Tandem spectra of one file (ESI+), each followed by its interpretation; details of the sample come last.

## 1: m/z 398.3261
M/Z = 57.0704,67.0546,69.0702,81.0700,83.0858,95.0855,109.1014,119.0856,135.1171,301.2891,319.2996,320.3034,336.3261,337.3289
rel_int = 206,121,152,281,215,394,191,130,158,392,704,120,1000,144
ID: Formula candidates: C23H44NO4+, score 0.79. Top candidate: [M+H]+ of C23H43NO4. Assuming C23H44NO4+: assigned ions: 336.3261 C22H42NO+, 319.2996 C22H39O+, 301.2891 C22H37+, 135.1171 C10H15+, 119.0856 C9H11+, 109.1014 C8H13+, 95.0855 C7H11+, 83.0858 C6H11+, 81.0700 C6H9+, 69.0702 C5H9+, 67.0546 C5H7+, 57.0704 C4H9+. Observed at 6.1 min.

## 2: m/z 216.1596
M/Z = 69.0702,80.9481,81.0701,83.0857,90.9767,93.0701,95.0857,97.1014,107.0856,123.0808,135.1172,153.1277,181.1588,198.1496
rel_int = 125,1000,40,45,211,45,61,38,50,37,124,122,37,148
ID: The ion is C11H22NO3+. Much of the strong signal is not assigned to this ion. Observed at 6.5 min.

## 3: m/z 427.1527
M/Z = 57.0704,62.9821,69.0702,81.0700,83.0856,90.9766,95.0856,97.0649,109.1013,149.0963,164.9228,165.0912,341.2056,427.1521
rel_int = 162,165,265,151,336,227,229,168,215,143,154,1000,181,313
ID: By mass alone: 149.0963 C10H13O+, 109.1013 C8H13+, 97.0649 C6H9O+, 95.0856 C7H11+, 83.0856 C6H11+, 81.0700 C6H9+, 69.0702 C5H9+, 57.0704 C4H9+. Observed at 7.0 min.

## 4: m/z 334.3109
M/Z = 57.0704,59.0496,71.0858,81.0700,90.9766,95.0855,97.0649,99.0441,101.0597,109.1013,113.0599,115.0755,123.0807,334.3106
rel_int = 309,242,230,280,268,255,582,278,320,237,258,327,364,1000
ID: Ion formula probably C22H40NO+. Observed at 7.1 min.
Assigned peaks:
  m/z 334.3106 C22H40NO+ (precursor)
  m/z 123.0807 C8H11O+
  m/z 109.1013 C8H13+
  m/z 97.0649 C6H9O+
  m/z 95.0855 C7H11+
  m/z 81.0700 C6H9+
  m/z 71.0858 C5H11+
  m/z 59.0496 C3H7O+
  m/z 57.0704 C4H9+

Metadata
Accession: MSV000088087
